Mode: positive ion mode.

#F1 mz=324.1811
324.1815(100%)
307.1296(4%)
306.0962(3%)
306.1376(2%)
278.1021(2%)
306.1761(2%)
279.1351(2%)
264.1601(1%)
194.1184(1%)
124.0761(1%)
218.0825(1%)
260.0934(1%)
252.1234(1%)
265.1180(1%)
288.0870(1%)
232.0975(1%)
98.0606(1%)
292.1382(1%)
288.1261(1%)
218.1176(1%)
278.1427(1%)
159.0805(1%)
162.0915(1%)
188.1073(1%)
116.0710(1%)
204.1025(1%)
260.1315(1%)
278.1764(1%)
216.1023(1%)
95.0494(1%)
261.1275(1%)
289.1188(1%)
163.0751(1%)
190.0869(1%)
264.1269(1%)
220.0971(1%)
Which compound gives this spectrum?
Best ion formula, uncertain: C17H26NO5+. This scan alone may not settle the call. tR 123 s.

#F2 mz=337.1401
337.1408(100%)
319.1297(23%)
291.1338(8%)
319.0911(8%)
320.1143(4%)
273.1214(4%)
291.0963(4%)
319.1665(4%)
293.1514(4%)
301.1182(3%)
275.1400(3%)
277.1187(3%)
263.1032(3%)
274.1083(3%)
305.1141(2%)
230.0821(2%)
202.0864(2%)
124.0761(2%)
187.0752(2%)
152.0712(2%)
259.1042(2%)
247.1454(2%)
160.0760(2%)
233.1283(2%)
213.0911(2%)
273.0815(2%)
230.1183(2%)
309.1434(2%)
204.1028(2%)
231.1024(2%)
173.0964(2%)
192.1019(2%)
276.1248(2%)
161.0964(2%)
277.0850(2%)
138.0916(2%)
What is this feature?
Best ion formula, uncertain: C16H21N2O6+. tR 124 s.
Peak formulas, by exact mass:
  124.0761 C7H10NO+
  138.0916 C8H12NO+
  152.0712 C8H10NO2+
  160.0760 C10H10NO+
  161.0964 C11H13O+
  173.0964 C12H13O+
  187.0752 C12H11O2+
  192.1019 C11H14NO2+
  202.0864 C12H12NO2+
  204.1028 C12H14NO2+
  213.0911 C14H13O2+
  230.0821 C13H12NO3+
  230.1183 C14H16NO2+
  231.1024 C14H15O3+
  233.1283 C13H17N2O2+
  247.1454 C14H19N2O2+ (loss of C2H2O4)
  263.1032 C13H15N2O4+ (loss of C3H6O2)
  273.1214 C12H19NO6+•
  274.1083 C15H16NO4+ (loss of CH5NO2)
  275.1400 C15H19N2O3+ (loss of CH2O3)
  277.1187 C14H17N2O4+ (loss of C2H4O2)
  291.1338 C15H19N2O4+ (loss of CH2O2)
  301.1182 C16H17N2O4+ (loss of 2 H2O)
  305.1141 C15H17N2O5+ (loss of CH4O)
  319.1297 C16H19N2O5+ (loss of H2O)
  320.1143 C16H18NO6+ (loss of NH3)
  337.1408 C16H21N2O6+ (precursor)

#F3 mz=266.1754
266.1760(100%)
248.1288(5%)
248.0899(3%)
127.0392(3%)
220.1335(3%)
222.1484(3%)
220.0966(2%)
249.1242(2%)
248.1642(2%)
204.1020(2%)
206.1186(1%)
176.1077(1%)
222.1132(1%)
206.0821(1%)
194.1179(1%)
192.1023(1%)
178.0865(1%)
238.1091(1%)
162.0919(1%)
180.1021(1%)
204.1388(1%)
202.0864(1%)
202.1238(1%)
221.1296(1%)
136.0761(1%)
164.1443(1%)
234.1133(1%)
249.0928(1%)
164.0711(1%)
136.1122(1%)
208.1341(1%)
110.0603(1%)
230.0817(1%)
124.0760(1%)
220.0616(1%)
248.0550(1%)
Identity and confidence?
The ion is C15H24NO3+. This scan alone may not settle the call. tR 125 s.
Peak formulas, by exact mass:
  110.0603 C6H8NO+
  124.0760 C7H10NO+
  127.0392 C6H7O3+
  136.0761 C8H10NO+
  136.1122 C9H14N+
  162.0919 C10H12NO+
  164.0711 C9H10NO2+
  164.1443 C11H18N+
  176.1077 C11H14NO+ (loss of C4H10O2)
  178.0865 C10H12NO2+ (loss of C5H12O)
  180.1021 C10H14NO2+ (loss of C5H10O)
  192.1023 C11H14NO2+ (loss of C4H10O)
  194.1179 C11H16NO2+ (loss of C4H8O)
  202.1238 C13H16NO+ (loss of C2H8O2)
  204.1020 C12H14NO2+ (loss of C3H10O)
  204.1388 C13H18NO+ (loss of C2H6O2)
  206.1186 C12H16NO2+ (loss of C3H8O)
  208.1341 C12H18NO2+ (loss of C3H6O)
  220.1335 C13H18NO2+ (loss of C2H6O)
  222.1132 C12H16NO3+ (loss of C3H8)
  222.1484 C13H20NO2+ (loss of C2H4O)
  248.1642 C15H22NO2+ (loss of H2O)
  266.1760 C15H24NO3+ (precursor)

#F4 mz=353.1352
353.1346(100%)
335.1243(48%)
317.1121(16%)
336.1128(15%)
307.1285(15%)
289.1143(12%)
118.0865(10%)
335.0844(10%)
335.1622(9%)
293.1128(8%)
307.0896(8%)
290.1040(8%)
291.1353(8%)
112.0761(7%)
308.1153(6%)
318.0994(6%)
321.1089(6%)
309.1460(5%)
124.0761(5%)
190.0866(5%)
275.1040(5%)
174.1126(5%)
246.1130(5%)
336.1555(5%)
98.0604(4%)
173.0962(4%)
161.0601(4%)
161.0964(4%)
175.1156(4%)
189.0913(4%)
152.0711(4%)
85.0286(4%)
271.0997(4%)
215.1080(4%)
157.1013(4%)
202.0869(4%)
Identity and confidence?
Best ion formula, uncertain: C16H21N2O7+. tR 125 s.
Peak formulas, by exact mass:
  85.0286 C4H5O2+
  98.0604 C5H8NO+
  112.0761 C6H10NO+
  118.0865 C5H12NO2+
  124.0761 C7H10NO+
  152.0711 C8H10NO2+
  157.1013 C12H13+
  161.0601 C10H9O2+
  161.0964 C11H13O+
  173.0962 C12H13O+
  174.1126 C8H16NO3+
  189.0913 C12H13O2+
  190.0866 C11H12NO2+
  202.0869 C12H12NO2+
  215.1080 C14H15O2+
  246.1130 C14H16NO3+
  275.1040 C14H15N2O4+ (loss of C2H6O3)
  291.1353 C15H19N2O4+ (loss of CH2O3)
  293.1128 C14H17N2O5+ (loss of C2H4O2)
  307.1285 C15H19N2O5+ (loss of CH2O2)
  309.1460 C15H21N2O5+ (loss of CO2)
  321.1089 C15H17N2O6+ (loss of CH4O)
  335.1243 C16H19N2O6+ (loss of H2O)
  353.1346 C16H21N2O7+ (precursor)

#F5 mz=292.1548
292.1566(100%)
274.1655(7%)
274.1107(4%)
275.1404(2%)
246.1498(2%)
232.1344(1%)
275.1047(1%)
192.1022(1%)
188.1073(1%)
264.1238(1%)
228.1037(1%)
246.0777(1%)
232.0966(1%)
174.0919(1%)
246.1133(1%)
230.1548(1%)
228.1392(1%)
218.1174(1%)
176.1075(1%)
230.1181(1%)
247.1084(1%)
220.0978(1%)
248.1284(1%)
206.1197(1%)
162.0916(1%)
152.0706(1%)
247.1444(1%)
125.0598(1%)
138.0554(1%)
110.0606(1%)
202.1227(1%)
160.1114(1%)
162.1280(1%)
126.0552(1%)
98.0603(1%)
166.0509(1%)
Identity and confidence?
Precursor loses C2H4 to 264.1238, CH2O2 to 246.1498, C2H6O to 246.1133, C2H4O2 to 232.1344. Small ions: 162.1280 C11H16N+, 152.0706 C8H10NO2+, 138.0554 C7H8NO2+, 126.0552 C6H8NO2+, 125.0598 C7H9O2+, 110.0606 C6H8NO+, 98.0603 C5H8NO+. No formula scored well. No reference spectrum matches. tR 126 s.

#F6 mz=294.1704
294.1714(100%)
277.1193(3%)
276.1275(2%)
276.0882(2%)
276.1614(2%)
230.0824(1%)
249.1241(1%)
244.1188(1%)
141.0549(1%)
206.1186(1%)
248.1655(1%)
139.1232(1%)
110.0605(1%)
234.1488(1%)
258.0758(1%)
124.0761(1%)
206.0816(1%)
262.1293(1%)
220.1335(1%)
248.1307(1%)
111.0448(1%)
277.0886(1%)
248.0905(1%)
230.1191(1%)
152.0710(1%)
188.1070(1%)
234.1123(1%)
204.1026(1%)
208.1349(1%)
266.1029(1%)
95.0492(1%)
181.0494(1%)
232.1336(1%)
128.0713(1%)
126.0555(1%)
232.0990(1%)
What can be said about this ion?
Best ion formula, uncertain: C16H24NO4+. tR 126 s.

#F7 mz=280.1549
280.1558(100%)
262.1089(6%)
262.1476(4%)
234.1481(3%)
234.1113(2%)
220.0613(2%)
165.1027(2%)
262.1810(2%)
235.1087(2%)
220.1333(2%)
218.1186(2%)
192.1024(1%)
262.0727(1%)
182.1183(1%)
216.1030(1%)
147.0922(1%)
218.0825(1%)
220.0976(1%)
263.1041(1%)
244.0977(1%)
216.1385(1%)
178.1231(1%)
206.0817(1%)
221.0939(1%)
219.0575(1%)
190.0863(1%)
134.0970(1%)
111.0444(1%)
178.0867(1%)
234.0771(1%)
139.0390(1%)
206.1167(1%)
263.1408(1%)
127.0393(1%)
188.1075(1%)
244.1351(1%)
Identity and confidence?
Best ion formula, uncertain: C15H22NO4+. tR 128 s.

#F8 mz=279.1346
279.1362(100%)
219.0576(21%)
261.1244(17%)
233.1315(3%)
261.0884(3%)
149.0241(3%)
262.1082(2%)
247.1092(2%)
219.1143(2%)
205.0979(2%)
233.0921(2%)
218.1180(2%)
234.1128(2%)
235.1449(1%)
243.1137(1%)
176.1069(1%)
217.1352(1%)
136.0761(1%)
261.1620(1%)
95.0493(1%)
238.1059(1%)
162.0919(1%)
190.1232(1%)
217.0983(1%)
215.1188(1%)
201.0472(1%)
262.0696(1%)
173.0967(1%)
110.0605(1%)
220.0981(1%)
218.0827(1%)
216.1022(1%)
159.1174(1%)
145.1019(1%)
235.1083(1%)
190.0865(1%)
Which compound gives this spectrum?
Precursor loses NH3 to 262.1082, H2O to 261.1244. Small ions: 136.0761 C8H10NO+, 95.0493 C6H7O+. No formula scored well. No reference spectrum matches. tR 128 s.

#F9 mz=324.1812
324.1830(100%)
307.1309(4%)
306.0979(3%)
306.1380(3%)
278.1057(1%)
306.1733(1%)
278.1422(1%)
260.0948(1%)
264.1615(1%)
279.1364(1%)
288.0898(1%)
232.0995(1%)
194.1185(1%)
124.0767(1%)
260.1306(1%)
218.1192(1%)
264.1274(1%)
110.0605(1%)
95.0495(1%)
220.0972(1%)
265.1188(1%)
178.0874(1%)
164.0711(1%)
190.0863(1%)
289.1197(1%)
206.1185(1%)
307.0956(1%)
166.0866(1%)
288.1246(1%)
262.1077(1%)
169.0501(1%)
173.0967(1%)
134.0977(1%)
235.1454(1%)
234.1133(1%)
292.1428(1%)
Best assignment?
Best ion formula, uncertain: C17H26NO5+. This scan alone may not settle the call. tR 128 s.

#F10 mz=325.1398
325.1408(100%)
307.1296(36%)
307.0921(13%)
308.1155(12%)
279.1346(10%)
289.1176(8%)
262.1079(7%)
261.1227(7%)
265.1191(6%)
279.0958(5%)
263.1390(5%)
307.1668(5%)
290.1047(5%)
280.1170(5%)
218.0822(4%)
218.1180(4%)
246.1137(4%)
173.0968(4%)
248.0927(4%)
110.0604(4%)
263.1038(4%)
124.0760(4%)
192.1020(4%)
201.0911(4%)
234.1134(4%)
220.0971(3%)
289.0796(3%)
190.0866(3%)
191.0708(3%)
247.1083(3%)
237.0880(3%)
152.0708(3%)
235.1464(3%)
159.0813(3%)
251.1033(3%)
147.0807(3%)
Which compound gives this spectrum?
Ion C15H21N2O6+, likely [M+H]+ of C15H20N2O6; structure open. tR 129 s.
Peak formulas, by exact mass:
  110.0604 C6H8NO+
  124.0760 C7H10NO+
  147.0807 C10H11O+
  152.0708 C8H10NO2+
  159.0813 C11H11O+
  173.0968 C12H13O+
  190.0866 C11H12NO2+
  191.0708 C11H11O3+
  192.1020 C11H14NO2+
  201.0911 C13H13O2+
  218.0822 C12H12NO3+
  218.1180 C13H16NO2+
  220.0971 C12H14NO3+
  234.1134 C13H16NO3+ (loss of C2H5NO3)
  237.0880 C11H13N2O4+ (loss of C4H8O2)
  246.1137 C14H16NO3+ (loss of CH5NO3)
  247.1083 C13H15N2O3+ (loss of C2H6O3)
  248.0927 C13H14NO4+ (loss of C2H7NO2)
  251.1033 C12H15N2O4+ (loss of C3H6O2)
  262.1079 C14H16NO4+ (loss of CH5NO2)
  263.1038 C13H15N2O4+ (loss of C2H6O2)
  263.1390 C14H19N2O3+ (loss of CH2O3)
  265.1191 C13H17N2O4+ (loss of C2H4O2)
  279.1346 C14H19N2O4+ (loss of CH2O2)
  307.1296 C15H19N2O5+ (loss of H2O)
  325.1408 C15H21N2O6+ (precursor)

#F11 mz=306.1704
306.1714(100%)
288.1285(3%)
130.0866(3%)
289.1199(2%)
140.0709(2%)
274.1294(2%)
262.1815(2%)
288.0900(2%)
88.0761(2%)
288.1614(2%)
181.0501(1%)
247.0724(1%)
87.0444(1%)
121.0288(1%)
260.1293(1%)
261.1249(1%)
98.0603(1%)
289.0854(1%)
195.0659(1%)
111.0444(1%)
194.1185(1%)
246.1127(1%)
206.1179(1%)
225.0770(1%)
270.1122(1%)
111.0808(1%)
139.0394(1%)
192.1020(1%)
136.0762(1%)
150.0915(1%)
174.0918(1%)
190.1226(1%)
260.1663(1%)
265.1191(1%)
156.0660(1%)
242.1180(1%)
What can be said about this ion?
Best ion formula, uncertain: C17H24NO4+. tR 129 s.
Peak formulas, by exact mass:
  87.0444 C4H7O2+
  88.0761 C4H10NO+
  98.0603 C5H8NO+
  111.0444 C6H7O2+
  111.0808 C7H11O+
  121.0288 C7H5O2+
  130.0866 C6H12NO2+
  136.0762 C8H10NO+
  139.0394 C7H7O3+
  140.0709 C7H10NO2+
  150.0915 C9H12NO+
  156.0660 C7H10NO3+
  174.0918 C11H12NO+
  181.0501 C9H9O4+
  190.1226 C12H16NO+
  192.1020 C11H14NO2+
  194.1185 C11H16NO2+
  195.0659 C10H11O4+
  206.1179 C12H16NO2+
  242.1180 C15H16NO2+ (loss of C2H8O2)
  246.1127 C14H16NO3+ (loss of C3H8O)
  260.1293 C15H18NO3+ (loss of C2H6O)
  262.1815 C16H24NO2+ (loss of CO2)
  306.1714 C17H24NO4+ (precursor)

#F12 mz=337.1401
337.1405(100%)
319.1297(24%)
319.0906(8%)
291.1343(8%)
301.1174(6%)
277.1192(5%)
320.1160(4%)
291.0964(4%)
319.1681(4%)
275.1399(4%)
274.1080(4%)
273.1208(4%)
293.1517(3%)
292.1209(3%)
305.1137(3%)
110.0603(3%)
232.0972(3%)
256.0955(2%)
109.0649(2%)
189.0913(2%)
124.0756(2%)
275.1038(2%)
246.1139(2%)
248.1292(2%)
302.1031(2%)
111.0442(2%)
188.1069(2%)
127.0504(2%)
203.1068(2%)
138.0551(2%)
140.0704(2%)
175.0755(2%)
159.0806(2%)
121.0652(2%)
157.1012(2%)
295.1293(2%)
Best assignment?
Best ion formula, uncertain: C16H21N2O6+. tR 130 s.
Peak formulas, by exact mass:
  109.0649 C7H9O+
  110.0603 C6H8NO+
  111.0442 C6H7O2+
  121.0652 C8H9O+
  124.0756 C7H10NO+
  127.0504 C5H7N2O2+
  138.0551 C7H8NO2+
  140.0704 C7H10NO2+
  157.1012 C12H13+
  159.0806 C11H11O+
  175.0755 C11H11O2+
  188.1069 C12H14NO+
  189.0913 C12H13O2+
  203.1068 C13H15O2+
  232.0972 C13H14NO3+
  248.1292 C14H18NO3+ (loss of C2H3NO3)
  273.1208 C12H19NO6+•
  274.1080 C15H16NO4+ (loss of CH5NO2)
  275.1038 C14H15N2O4+ (loss of C2H6O2)
  275.1399 C15H19N2O3+ (loss of CH2O3)
  277.1192 C14H17N2O4+ (loss of C2H4O2)
  291.1343 C15H19N2O4+ (loss of CH2O2)
  295.1293 C14H19N2O5+ (loss of C2H2O)
  302.1031 C16H16NO5+ (loss of H2O + NH3)
  305.1137 C15H17N2O5+ (loss of CH4O)
  319.1297 C16H19N2O5+ (loss of H2O)
  337.1405 C16H21N2O6+ (precursor)

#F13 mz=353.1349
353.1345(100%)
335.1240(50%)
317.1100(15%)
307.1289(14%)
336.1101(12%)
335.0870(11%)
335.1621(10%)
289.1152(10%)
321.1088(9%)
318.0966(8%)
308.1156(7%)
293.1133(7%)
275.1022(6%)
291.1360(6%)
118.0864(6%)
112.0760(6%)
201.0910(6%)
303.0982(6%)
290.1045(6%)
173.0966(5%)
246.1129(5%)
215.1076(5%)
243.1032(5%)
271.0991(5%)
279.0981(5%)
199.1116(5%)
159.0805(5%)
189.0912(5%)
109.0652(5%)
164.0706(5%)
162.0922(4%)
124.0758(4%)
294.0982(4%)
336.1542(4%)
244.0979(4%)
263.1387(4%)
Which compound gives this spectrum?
Best ion formula, uncertain: C16H21N2O7+. tR 131 s.
Peak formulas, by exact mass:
  109.0652 C7H9O+
  112.0760 C6H10NO+
  118.0864 C5H12NO2+
  124.0758 C7H10NO+
  159.0805 C11H11O+
  162.0922 C10H12NO+
  164.0706 C9H10NO2+
  173.0966 C12H13O+
  189.0912 C12H13O2+
  199.1116 C14H15O+
  201.0910 C13H13O2+
  215.1076 C14H15O2+
  244.0979 C14H14NO3+
  246.1129 C14H16NO3+
  263.1387 C14H19N2O3+ (loss of C2H2O4)
  275.1022 C14H15N2O4+ (loss of C2H6O3)
  279.0981 C13H15N2O5+ (loss of C3H6O2)
  289.1152 C12H19NO7+•
  293.1133 C14H17N2O5+ (loss of C2H4O2)
  294.0982 C14H16NO6+ (loss of C2H5NO)
  303.0982 C15H15N2O5+ (loss of CH6O2)
  307.1289 C15H19N2O5+ (loss of CH2O2)
  321.1088 C15H17N2O6+ (loss of CH4O)
  335.1240 C16H19N2O6+ (loss of H2O)
  353.1345 C16H21N2O7+ (precursor)

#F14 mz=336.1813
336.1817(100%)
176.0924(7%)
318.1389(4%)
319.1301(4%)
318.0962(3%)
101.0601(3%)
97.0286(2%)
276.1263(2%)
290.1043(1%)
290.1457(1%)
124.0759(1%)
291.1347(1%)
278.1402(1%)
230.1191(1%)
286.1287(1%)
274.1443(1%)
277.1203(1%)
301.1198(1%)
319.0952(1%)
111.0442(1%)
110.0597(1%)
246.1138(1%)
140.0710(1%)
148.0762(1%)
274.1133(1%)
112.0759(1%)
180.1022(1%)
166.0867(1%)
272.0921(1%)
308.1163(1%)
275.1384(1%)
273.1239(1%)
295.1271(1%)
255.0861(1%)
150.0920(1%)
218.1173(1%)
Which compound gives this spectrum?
Best ion formula, uncertain: C18H26NO5+. This scan alone may not settle the call. tR 132 s.

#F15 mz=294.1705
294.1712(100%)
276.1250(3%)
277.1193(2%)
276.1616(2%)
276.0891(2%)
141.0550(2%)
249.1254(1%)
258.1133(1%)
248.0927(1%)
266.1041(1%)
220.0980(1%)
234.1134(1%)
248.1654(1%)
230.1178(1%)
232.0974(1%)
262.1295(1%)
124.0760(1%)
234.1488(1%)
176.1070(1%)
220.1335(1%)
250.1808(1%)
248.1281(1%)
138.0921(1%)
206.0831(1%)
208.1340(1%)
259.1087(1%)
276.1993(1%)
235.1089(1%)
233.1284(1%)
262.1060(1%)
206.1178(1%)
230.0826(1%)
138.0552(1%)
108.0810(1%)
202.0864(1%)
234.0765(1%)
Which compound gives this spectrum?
Best ion formula, uncertain: C16H24NO4+. tR 132 s.

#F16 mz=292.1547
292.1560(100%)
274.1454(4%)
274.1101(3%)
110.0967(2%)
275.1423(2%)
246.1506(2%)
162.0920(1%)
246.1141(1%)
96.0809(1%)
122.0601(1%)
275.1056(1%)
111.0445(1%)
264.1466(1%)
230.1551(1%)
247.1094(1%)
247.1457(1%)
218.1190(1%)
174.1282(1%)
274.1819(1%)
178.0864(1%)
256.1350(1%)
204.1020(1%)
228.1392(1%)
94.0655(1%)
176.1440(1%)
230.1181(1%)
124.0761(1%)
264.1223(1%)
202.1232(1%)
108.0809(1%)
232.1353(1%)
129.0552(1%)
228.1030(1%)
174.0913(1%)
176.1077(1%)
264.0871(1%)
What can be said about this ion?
The ion is C16H22NO4+. tR 133 s.
Peak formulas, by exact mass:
  94.0655 C6H8N+
  96.0809 C6H10N+
  108.0809 C7H10N+
  110.0967 C7H12N+
  111.0445 C6H7O2+
  122.0601 C7H8NO+
  124.0761 C7H10NO+
  129.0552 C6H9O3+
  162.0920 C10H12NO+
  174.0913 C11H12NO+
  174.1282 C12H16N+
  176.1077 C11H14NO+
  176.1440 C12H18N+
  178.0864 C10H12NO2+
  202.1232 C13H16NO+ (loss of C3H6O3)
  204.1020 C12H14NO2+ (loss of C4H8O2)
  228.1030 C14H14NO2+ (loss of C2H8O2)
  228.1392 C15H18NO+ (loss of CH2O2 + H2O)
  230.1181 C14H16NO2+ (loss of C2H6O2)
  230.1551 C15H20NO+ (loss of CH2O3)
  292.1560 C16H22NO4+ (precursor)

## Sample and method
Source given for the study: environmental samples
Instrument: Q Exactive
Preparation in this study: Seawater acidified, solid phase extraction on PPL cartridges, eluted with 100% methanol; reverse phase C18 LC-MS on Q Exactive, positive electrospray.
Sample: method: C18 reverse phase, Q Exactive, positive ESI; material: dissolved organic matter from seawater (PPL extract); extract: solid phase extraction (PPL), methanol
Project: Lab ETNP 2017 and 2018
